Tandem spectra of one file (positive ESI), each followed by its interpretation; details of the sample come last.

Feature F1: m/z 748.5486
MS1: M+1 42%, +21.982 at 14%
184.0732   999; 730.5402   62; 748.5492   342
A weak lead: PC 32:1;O, C40H78NO9P, [M+H]+. (p = 0.80). Retention 347 s. Collision energy 23.
Fragment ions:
  184.0732 C5H15NO4P+
  748.5492 precursor

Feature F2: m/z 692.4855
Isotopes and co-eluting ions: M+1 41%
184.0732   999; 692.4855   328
Best ion formula, uncertain: C36H71NO9P+. (p = 0.68). Retention 347 s. Collision energy 23.
Fragment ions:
  184.0732 C5H15NO4P+
  692.4855 precursor

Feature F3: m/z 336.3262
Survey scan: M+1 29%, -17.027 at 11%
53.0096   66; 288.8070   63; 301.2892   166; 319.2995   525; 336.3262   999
Best ion formula, uncertain: C22H42NO+. (p = 0.89). Retention 348 s. Collision energy 23.
Fragment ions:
  301.2892 C22H37+
  319.2995 C22H39O+
  336.3262 precursor

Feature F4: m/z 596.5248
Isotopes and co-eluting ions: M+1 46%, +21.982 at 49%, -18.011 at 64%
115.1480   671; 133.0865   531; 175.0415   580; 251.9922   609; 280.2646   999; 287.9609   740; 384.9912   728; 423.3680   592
Best ion formula, uncertain: C36H70NO5+. This scan alone may not settle the call. Retention 348 s. Collision energy 23.

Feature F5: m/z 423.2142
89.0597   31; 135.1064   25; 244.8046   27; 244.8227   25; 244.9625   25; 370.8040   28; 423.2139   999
Best ion formula, uncertain: C24H32NaO5+. Another ion of the same compound would help confirm this. The spectrum may be mixed. Retention 349 s. Collision energy 23.

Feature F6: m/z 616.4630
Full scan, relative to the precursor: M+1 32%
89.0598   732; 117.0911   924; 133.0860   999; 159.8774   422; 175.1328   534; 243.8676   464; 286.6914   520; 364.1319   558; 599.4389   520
C30H66NO11+; most likely C30H62O11 as [M+NH4]+. No structure assigned. (p = 0.74). Retention 349 s. Collision energy 23.
Fragment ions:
  89.0598 C4H9O2+
  117.0911 C6H13O2+
  133.0860 C6H13O3+
  175.1328 C9H19O3+
Structure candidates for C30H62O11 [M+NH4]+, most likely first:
  0.27 CCCCCCCCCCOCCOCCOCCOCCOCCOCCOCCOCCOCCOCCO
  0.73 none of these

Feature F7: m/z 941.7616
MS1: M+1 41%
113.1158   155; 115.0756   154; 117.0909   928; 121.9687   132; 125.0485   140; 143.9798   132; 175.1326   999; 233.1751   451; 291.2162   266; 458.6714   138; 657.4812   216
No formula scored well. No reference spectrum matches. Retention 349 s. Collision energy 23.

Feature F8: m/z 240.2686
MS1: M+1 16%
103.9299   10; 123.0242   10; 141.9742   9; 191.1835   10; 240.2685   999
Ion formula C16H34N+; adduct and structure open. This scan alone may not settle the call. Retention 350 s. Collision energy 23.

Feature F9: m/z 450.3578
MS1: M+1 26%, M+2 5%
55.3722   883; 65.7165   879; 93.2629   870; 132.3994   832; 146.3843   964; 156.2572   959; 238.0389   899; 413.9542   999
Best ion formula, uncertain: C27H48NO4+. This scan alone may not settle the call. Much of the strong signal is not assigned to this ion. Retention 350 s. Collision energy 23.

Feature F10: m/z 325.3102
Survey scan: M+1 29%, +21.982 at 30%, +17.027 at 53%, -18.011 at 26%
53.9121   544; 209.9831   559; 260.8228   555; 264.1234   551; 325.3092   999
Best ion formula, uncertain: C21H41O2+. Another ion of the same compound would help confirm this. Retention 350 s. Collision energy 23.

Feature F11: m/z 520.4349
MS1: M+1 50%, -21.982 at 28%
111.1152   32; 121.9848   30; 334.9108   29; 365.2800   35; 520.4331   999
Best ion formula, uncertain: C32H58NO4+. This scan alone may not settle the call. Retention 350 s. Collision energy 23.

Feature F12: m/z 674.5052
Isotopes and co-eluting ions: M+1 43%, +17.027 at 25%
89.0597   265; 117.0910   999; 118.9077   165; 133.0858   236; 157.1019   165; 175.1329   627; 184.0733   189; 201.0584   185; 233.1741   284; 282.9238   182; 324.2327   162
[M+NH4]+ of C33H68O12; best candidate, uncertain: PPG (11), CC(O)COC(C)COC(C)COC(C)COC(C)COC(C)COC(C)COC(C)COC(C)COC(C)COC(C)CO. Likely class: Organooxygen compounds. (p = 0.67). Retention 350 s. Collision energy 23.
Fragment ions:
  89.0597 C4H9O2+
  117.0910 C6H13O2+
  133.0858 C6H13O3+
  157.1019 C12H13+
  175.1329 C9H19O3+
  184.0733 C9H12O4+•
  233.1741 C12H25O4+
  324.2327 C22H30NO+
Structure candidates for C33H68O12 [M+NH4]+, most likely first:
  0.67 PPG (11), CC(O)COC(C)COC(C)COC(C)COC(C)COC(C)COC(C)COC(C)COC(C)COC(C)COC(C)CO
  0.33 none of these

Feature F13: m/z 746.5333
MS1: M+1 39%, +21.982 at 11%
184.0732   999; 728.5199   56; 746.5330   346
Likely the lipid PC 32:2;O (C40H76NO9P, [M+H]+). (p = 0.82). Retention 352 s. Collision energy 23.
Fragment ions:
  184.0732 C5H15NO4P+
  746.5330 precursor

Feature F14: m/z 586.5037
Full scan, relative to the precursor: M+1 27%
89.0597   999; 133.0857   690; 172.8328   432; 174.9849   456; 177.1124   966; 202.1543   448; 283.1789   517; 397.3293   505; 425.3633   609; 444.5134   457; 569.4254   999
Best ion formula, uncertain: C34H68NO6+. Retention 352 s. Collision energy 23.

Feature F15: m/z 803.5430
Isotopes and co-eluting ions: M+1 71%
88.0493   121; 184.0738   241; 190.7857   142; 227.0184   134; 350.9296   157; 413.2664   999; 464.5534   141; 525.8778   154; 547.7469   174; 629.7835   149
Best ion formula, uncertain: C48H76NaO8+. (p = 0.51). Retention 352 s. Collision energy 23.
Fragment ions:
  184.0738 C9H12O4+•
  227.0184 C9H7O7+
  413.2664 C24H38NaO4+

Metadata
Organism or sample type: Homo sapiens
MS platform: Thermo Orbitrap Exploris 240
Strain: HFF-hTERT fibroblasts
Material: cultured fibroblast cells
Time: 48 hours post infection
Treatment: HCMV infection (TB40/E-GFP)
Sample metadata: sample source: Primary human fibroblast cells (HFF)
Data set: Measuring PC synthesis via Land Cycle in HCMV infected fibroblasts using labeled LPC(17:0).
